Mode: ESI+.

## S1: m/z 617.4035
123.1168 100.0 [C9H15+]
109.1013 87.6 [C8H13+]
437.3407 78.0 [C30H45O2+]
135.1167 46.7 [C10H15+]
191.1790 44.1 [C14H23+]
95.0858 42.9 [C7H11+]
121.1012 41.9 [C9H13+]
617.4025 41.0 [C36H57O8+ (precursor)]
369.2780 38.8 [C25H37O2+]
85.0288 35.2 [C4H5O2+]
C36H57O8+; most likely C36H56O8 as [M+H]+. No structure assigned. (p = 0.82). Elutes at 426 s.
Chance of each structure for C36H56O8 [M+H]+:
- CC(C)=CC1C=C(C2CCC3(C)C2CCC2C4(C)CCC(OC5OC(CO)C(O)C(O)C5O)C(C)(C)C4CCC23C)C(=O)O1, p=0.10
- something else, p=0.90

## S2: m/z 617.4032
123.1167 100.0 [C9H15+]
109.1013 95.6 [C8H13+]
439.3472 87.2
124.1201 52.2
135.1167 49.1 [C10H15+]
95.0858 45.8 [C7H11+]
121.1011 45.0 [C9H13+]
85.0288 44.1 [C4H5O2+]
110.1046 42.2
438.3445 33.6
Tentative composition C36H57O8+. (p = 0.62). Elutes at 427 s.

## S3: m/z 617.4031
207.0647 100.0 [C11H11O4+]
123.1168 26.2 [C9H15+]
109.1012 20.8 [C8H13+]
437.3401 19.7 [C30H45O2+]
175.0386 18.5 [C10H7O3+]
135.1167 13.3 [C10H15+]
85.0288 12.4 [C4H5O2+]
121.1010 11.5 [C9H13+]
617.4006 10.6 [C36H57O8+ (precursor)]
191.1788 9.5 [C14H23+]
C36H57O8+; most likely C36H56O8 as [M+H]+. No structure assigned. (p = 0.79). Elutes at 429 s.
Chance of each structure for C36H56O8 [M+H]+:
- CC(C)=CC1C=C(C2CCC3(C)C2CCC2C4(C)CCC(OC5OC(CO)C(O)C(O)C5O)C(C)(C)C4CCC23C)C(=O)O1, p=0.10
- something else, p=0.90

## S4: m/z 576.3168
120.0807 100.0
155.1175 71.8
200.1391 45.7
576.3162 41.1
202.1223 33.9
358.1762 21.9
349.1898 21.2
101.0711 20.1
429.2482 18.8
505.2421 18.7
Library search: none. No confident formula. By mass alone: 120.0807 C8H10N+, 101.0711 C4H9N2O+. Commonly read as 120.0807 (phenylalanine immonium), though other structures fit. Elutes at 430 s.

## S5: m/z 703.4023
437.3405 100.0
123.1168 85.0 [C9H15+]
127.0389 46.5 [C6H7O3+]
109.1013 46.2 [C8H13+]
135.1166 38.5 [C10H15+]
247.1688 37.0 [C16H23O2+]
191.1790 35.3 [C14H23+]
121.1011 31.3 [C9H13+]
85.0288 31.2 [C4H5O2+]
95.0858 30.8 [C7H11+]
Tentative composition C37H60NaO11+. Another ion of the same compound would help confirm this. (p = 0.88). Elutes at 430 s.

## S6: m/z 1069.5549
437.3404 100.0 [C30H45O2+]
123.1167 79.9 [C9H15+]
455.3509 70.7 [C30H47O3+]
153.0543 70.1 [C8H9O3+]
85.0288 61.2 [C4H5O2+]
111.0441 54.6 [C6H7O2+]
145.0492 40.0 [C6H9O4+]
109.1012 39.8 [C8H13+]
127.0388 27.4 [C6H7O3+]
135.1166 27.2 [C10H15+]
Tentative composition C54H85O21+. Another ion of the same compound would help confirm this. (p = 0.89). Elutes at 430 s.

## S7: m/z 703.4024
437.3405 100.0
123.1168 80.4 [C9H15+]
127.0388 44.7 [C6H7O3+]
247.1687 40.9 [C16H23O2+]
109.1013 39.9 [C8H13+]
135.1167 39.1 [C10H15+]
191.1793 34.4 [C14H23+]
121.1011 31.0 [C9H13+]
137.1323 30.2 [C10H17+]
95.0858 26.3 [C7H11+]
Tentative composition C37H60NaO11+. Another ion of the same compound would help confirm this. (p = 0.89). Elutes at 431 s.

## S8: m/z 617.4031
123.1168 100.0 [C9H15+]
109.1013 82.0 [C8H13+]
437.3406 80.4 [C30H45O2+]
135.1167 49.5 [C10H15+]
121.1012 37.3 [C9H13+]
191.1791 37.1 [C14H23+]
95.0858 36.4 [C7H11+]
617.4031 35.1 [C36H57O8+ (precursor)]
85.0288 33.5 [C4H5O2+]
247.1689 33.5 [C16H23O2+]
C36H57O8+; most likely C36H56O8 as [M+H]+. No structure assigned. (p = 0.82). Elutes at 432 s.
Chance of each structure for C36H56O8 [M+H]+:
- CC(C)=CC1C=C(C2CCC3(C)C2CCC2C4(C)CCC(OC5OC(CO)C(O)C(O)C5O)C(C)(C)C4CCC23C)C(=O)O1, p=0.10
- something else, p=0.90

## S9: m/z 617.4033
123.1167 100.0 [C9H15+]
437.3402 85.2 [C30H45O2+]
109.1013 67.9 [C8H13+]
135.1168 47.4 [C10H15+]
191.1790 40.6 [C14H23+]
247.1688 37.3 [C16H23O2+]
85.0288 35.4 [C4H5O2+]
121.1013 35.4 [C9H13+]
369.2768 33.4 [C25H37O2+]
95.0859 33.2 [C7H11+]
C36H57O8+; most likely C36H56O8 as [M+H]+. No structure assigned. (p = 0.82). Elutes at 433 s.
Chance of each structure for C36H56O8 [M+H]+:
- CC(C)=CC1C=C(C2CCC3(C)C2CCC2C4(C)CCC(OC5OC(CO)C(O)C(O)C5O)C(C)(C)C4CCC23C)C(=O)O1, p=0.10
- something else, p=0.90

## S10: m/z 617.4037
207.0651 100.0 [C11H11O4+]
123.1168 63.4 [C9H15+]
109.1012 56.8 [C8H13+]
437.3416 45.7 [C30H45O2+]
135.1167 39.3 [C10H15+]
95.0857 34.7 [C7H11+]
85.0287 28.6 [C4H5O2+]
121.1009 28.1 [C9H13+]
191.1792 21.5 [C14H23+]
133.1011 19.6 [C10H13+]
C36H57O8+; most likely C36H56O8 as [M+H]+. No structure assigned. (p = 0.80). Elutes at 434 s.
Chance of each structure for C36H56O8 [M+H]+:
- CC(C)=CC1C=C(C2CCC3(C)C2CCC2C4(C)CCC(OC5OC(CO)C(O)C(O)C5O)C(C)(C)C4CCC23C)C(=O)O1, p=0.10
- something else, p=0.90

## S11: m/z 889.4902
889.4885 100.0 [C46H74NaO15+ (precursor)]
641.4003 33.6 [C36H58NaO8+]
271.0779 12.7 [C10H16NaO7+]
670.4211 2.9
215.2359 2.6 [C14H31O+]
309.0325 2.5
348.3753 2.5
348.8759 2.2
139.9889 2.1
C46H74NaO15+; most likely C46H74O15 as [M+Na]+. No structure assigned. Another ion of the same compound would help confirm this. (p = 0.85). Elutes at 435 s.

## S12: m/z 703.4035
123.1167 100.0 [C9H15+]
437.3403 98.0
127.0388 56.7 [C6H7O3+]
109.1012 53.1 [C8H13+]
247.1685 40.7 [C16H23O2+]
191.1789 38.7 [C14H23+]
135.1166 37.8 [C10H15+]
85.0287 35.1 [C4H5O2+]
95.0857 34.6 [C7H11+]
137.1322 33.4 [C10H17+]
Tentative composition C37H60NaO11+. Another ion of the same compound would help confirm this. (p = 0.88). Elutes at 435 s.

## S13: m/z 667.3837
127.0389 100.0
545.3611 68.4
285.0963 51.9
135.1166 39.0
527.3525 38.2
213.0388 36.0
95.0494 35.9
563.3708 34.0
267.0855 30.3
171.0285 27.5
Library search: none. Tentative formulas, best first: C39H55O9+, score 0.90. The first would be C39H54O9 as [M+H]+. Under C39H55O9+: fragment formulas: 563.3708 C36H51O5+, 545.3611 C36H49O4+, 527.3525 C36H47O3+, 285.0963 C13H17O7+, 267.0855 C13H15O6+, 213.0388 C9H9O6+, 171.0285 C7H7O5+, 135.1166 C10H15+, 127.0389 C6H7O3+, 95.0494 C6H7O+. Elutes at 436 s.

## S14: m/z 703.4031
437.3404 100.0
123.1169 80.3 [C9H15+]
127.0388 43.2 [C6H7O3+]
109.1014 41.0 [C8H13+]
135.1169 32.0 [C10H15+]
247.1688 31.3 [C16H23O2+]
95.0857 30.9 [C7H11+]
191.1789 29.8 [C14H23+]
121.1013 28.4 [C9H13+]
85.0289 27.0 [C4H5O2+]
Tentative composition C37H60NaO11+. Another ion of the same compound would help confirm this. (p = 0.88). Elutes at 436 s.

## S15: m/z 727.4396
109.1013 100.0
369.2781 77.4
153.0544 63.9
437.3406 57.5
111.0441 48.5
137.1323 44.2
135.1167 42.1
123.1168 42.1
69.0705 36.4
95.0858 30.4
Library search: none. Tentative formulas, best first: C42H63O10+, score 0.27. By mass alone: 137.1323 C10H17+, 135.1167 C10H15+, 123.1168 C9H15+, 111.0441 C6H7O2+, 109.1013 C8H13+, 95.0858 C7H11+, 69.0705 C5H9+. Elutes at 437 s.

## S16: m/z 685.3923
127.0389 100.0 [C6H7O3+]
437.3403 94.0
285.0959 86.5 [C13H17O7+]
107.0857 60.9 [C8H11+]
123.1167 56.3 [C9H15+]
545.3618 51.0
95.0496 38.8 [C6H7O+]
563.3719 37.6
135.1167 37.3 [C10H15+]
85.0287 35.1 [C4H5O2+]
Tentative composition C37H58NaO10+. Another ion of the same compound would help confirm this. (p = 0.85). Elutes at 437 s.

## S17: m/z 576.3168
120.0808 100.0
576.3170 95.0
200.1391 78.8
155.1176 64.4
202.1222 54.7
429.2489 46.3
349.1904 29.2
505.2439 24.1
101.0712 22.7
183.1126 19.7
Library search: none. No confident formula. By mass alone: 120.0808 C8H10N+, 101.0712 C4H9N2O+. Commonly read as 120.0808 (phenylalanine immonium), though other structures fit. Elutes at 437 s.

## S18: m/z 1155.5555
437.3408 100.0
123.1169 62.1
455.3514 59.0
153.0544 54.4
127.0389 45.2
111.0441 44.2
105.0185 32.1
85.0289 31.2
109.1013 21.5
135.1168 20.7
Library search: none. No confident formula. By mass alone: 135.1168 C10H15+, 127.0389 C6H7O3+, 123.1169 C9H15+, 111.0441 C6H7O2+, 109.1013 C8H13+, 105.0185 C3H5O4+, 85.0289 C4H5O2+. Elutes at 438 s.

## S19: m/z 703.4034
123.1168 100.0 [C9H15+]
437.3403 86.3
127.0389 79.4 [C6H7O3+]
109.1013 73.7 [C8H13+]
135.1166 43.8 [C10H15+]
95.0858 39.8 [C7H11+]
191.1792 39.0 [C14H23+]
121.1013 38.6 [C9H13+]
145.0493 37.1 [C6H9O4+]
137.1323 35.6 [C10H17+]
Tentative composition C37H60NaO11+. Another ion of the same compound would help confirm this. (p = 0.89). Elutes at 438 s.

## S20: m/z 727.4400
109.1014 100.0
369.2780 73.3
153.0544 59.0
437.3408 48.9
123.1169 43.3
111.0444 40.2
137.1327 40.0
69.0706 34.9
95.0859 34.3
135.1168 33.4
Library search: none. Tentative formulas, best first: C42H63O10+, score 0.50. The first would be C42H62O10 as [M+H]+. Under C42H63O10+: fragment formulas: 437.3408 C30H45O2+, 369.2780 C25H37O2+, 153.0544 C8H9O3+, 137.1327 C10H17+, 135.1168 C10H15+, 123.1169 C9H15+, 111.0444 C6H7O2+, 109.1014 C8H13+, 95.0859 C7H11+, 69.0706 C5H9+. Elutes at 438 s.

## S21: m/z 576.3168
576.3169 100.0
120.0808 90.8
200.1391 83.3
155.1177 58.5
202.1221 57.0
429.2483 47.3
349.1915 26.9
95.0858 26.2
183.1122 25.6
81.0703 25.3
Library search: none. No confident formula. By mass alone: 120.0808 C8H10N+, 95.0858 C7H11+, 81.0703 C6H9+. Commonly read as 120.0808 (phenylalanine immonium), though other structures fit. Elutes at 438 s.

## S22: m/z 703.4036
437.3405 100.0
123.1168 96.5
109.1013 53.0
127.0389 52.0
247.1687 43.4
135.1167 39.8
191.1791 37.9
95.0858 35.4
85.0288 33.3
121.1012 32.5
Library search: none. Tentative formulas, best first: C39H59O11+, score 0.52; C32H64O14P+, score 0.20. The first would be C39H58O11 as [M+H]+. Under C39H59O11+: fragment formulas: 437.3405 C30H45O2+, 247.1687 C16H23O2+, 191.1791 C14H23+, 135.1167 C10H15+, 127.0389 C6H7O3+, 123.1168 C9H15+, 121.1012 C9H13+, 109.1013 C8H13+, 95.0858 C7H11+, 85.0288 C4H5O2+. Elutes at 439 s.

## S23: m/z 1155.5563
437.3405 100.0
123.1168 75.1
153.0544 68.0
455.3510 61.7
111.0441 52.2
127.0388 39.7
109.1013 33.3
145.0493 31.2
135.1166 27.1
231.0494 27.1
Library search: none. No confident formula. By mass alone: 135.1166 C10H15+, 127.0388 C6H7O3+, 123.1168 C9H15+, 111.0441 C6H7O2+, 109.1013 C8H13+. Elutes at 439 s.

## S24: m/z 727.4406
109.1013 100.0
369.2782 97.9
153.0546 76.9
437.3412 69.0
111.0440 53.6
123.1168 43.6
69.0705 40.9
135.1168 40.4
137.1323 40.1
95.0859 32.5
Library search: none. Tentative formulas, best first: C42H63O10+, score 0.57. The first would be C42H62O10 as [M+H]+. Under C42H63O10+: fragment formulas: 437.3412 C30H45O2+, 369.2782 C25H37O2+, 153.0546 C8H9O3+, 137.1323 C10H17+, 135.1168 C10H15+, 123.1168 C9H15+, 111.0440 C6H7O2+, 109.1013 C8H13+, 95.0859 C7H11+, 69.0705 C5H9+. Elutes at 440 s.

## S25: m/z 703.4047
123.1168 100.0 [C9H15+]
109.1013 91.3 [C8H13+]
437.3406 65.4 [C30H45O2+]
135.1167 57.2 [C10H15+]
127.0389 47.2 [C6H7O3+]
95.0858 46.5 [C7H11+]
121.1011 45.9 [C9H13+]
191.1790 37.8 [C14H23+]
137.1322 33.8 [C10H17+]
149.1323 33.4 [C11H17+]
Tentative composition C39H59O11+. Another ion of the same compound would help confirm this. (p = 0.60). Elutes at 440 s.

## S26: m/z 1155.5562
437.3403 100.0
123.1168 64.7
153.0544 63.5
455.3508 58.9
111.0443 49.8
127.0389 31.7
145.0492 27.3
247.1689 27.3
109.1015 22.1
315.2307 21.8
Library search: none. No confident formula. By mass alone: 127.0389 C6H7O3+, 123.1168 C9H15+, 111.0443 C6H7O2+, 109.1015 C8H13+. Elutes at 440 s.

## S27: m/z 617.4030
123.1168 100.0 [C9H15+]
437.3404 77.4 [C30H45O2+]
109.1013 56.8 [C8H13+]
135.1167 43.2 [C10H15+]
191.1790 38.2 [C14H23+]
121.1012 36.3 [C9H13+]
617.4035 36.2 [C36H57O8+ (precursor)]
247.1687 34.3 [C16H23O2+]
95.0858 33.9 [C7H11+]
85.0288 31.1 [C4H5O2+]
C36H57O8+; most likely C36H56O8 as [M+H]+. No structure assigned. (p = 0.82). Elutes at 441 s.
Chance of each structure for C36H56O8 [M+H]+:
- CC(C)=CC1C=C(C2CCC3(C)C2CCC2C4(C)CCC(OC5OC(CO)C(O)C(O)C5O)C(C)(C)C4CCC23C)C(=O)O1, p=0.10
- something else, p=0.90

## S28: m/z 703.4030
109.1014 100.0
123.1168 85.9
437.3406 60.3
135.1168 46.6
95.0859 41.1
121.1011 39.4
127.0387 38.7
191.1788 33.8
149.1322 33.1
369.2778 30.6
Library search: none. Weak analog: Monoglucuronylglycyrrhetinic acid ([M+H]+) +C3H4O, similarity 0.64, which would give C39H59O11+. Tentative formulas, best first: C32H64O14P+, score 0.23; C39H59O11+, score 0.19. By mass alone: 149.1322 C11H17+, 135.1168 C10H15+, 123.1168 C9H15+, 121.1011 C9H13+, 109.1014 C8H13+, 95.0859 C7H11+. Elutes at 441 s.

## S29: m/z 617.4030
123.1168 100.0 [C9H15+]
437.3406 76.4 [C30H45O2+]
109.1013 47.4 [C8H13+]
617.4038 38.3 [C36H57O8+ (precursor)]
95.0859 37.5 [C7H11+]
247.1688 36.6 [C16H23O2+]
135.1165 36.0 [C10H15+]
191.1790 34.2 [C14H23+]
121.1013 30.4 [C9H13+]
85.0288 27.3 [C4H5O2+]
C36H57O8+; most likely C36H56O8 as [M+H]+. No structure assigned. (p = 0.82). Elutes at 442 s.
Chance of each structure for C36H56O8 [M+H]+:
- CC(C)=CC1C=C(C2CCC3(C)C2CCC2C4(C)CCC(OC5OC(CO)C(O)C(O)C5O)C(C)(C)C4CCC23C)C(=O)O1, p=0.10
- something else, p=0.90

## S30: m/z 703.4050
123.1168 100.0 [C9H15+]
109.1013 84.1 [C8H13+]
437.3403 66.9 [C30H45O2+]
145.0493 60.4 [C6H9O4+]
97.0287 55.1 [C5H5O2+]
135.1166 50.1 [C10H15+]
95.0858 48.8 [C7H11+]
121.1011 45.2 [C9H13+]
127.0389 40.1 [C6H7O3+]
191.1791 34.9 [C14H23+]
Tentative composition C39H59O11+. Another ion of the same compound would help confirm this. (p = 0.83). Elutes at 443 s.

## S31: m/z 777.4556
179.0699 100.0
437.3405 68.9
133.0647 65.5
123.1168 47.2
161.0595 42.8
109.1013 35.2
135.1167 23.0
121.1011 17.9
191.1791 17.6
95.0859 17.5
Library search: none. No confident formula. By mass alone: 135.1167 C10H15+, 123.1168 C9H15+, 121.1011 C9H13+, 109.1013 C8H13+, 95.0859 C7H11+. Elutes at 443 s.

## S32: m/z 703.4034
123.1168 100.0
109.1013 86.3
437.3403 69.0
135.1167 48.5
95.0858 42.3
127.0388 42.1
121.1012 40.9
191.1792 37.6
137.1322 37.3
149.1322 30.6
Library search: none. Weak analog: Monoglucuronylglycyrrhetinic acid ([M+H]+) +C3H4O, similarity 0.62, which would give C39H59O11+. Tentative formulas, best first: C39H59O11+, score 0.30; C32H64O14P+, score 0.24. By mass alone: 149.1322 C11H17+, 137.1322 C10H17+, 135.1167 C10H15+, 123.1168 C9H15+, 121.1012 C9H13+, 109.1013 C8H13+, 95.0858 C7H11+. Elutes at 444 s.

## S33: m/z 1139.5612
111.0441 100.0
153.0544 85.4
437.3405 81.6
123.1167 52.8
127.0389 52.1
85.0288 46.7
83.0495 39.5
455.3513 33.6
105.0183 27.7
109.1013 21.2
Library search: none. No confident formula. By mass alone: 127.0389 C6H7O3+, 123.1167 C9H15+, 111.0441 C6H7O2+, 109.1013 C8H13+, 105.0183 C3H5O4+, 85.0288 C4H5O2+, 83.0495 C5H7O+. Elutes at 444 s.

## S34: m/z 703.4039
123.1168 100.0 [C9H15+]
109.1013 75.3 [C8H13+]
437.3411 64.1 [C30H45O2+]
145.0493 56.2 [C6H9O4+]
135.1167 43.7 [C10H15+]
97.0287 41.9 [C5H5O2+]
95.0858 41.6 [C7H11+]
121.1012 35.1 [C9H13+]
127.0390 30.5 [C6H7O3+]
191.1791 29.6 [C14H23+]
Tentative composition C39H59O11+. Another ion of the same compound would help confirm this. (p = 0.56). Elutes at 445 s.

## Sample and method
Organism or sample type: Ceanothus americanus
MS platform: Orbitrap Fusion
Setting: botanical garden, adult live plants
Material: flower
Study: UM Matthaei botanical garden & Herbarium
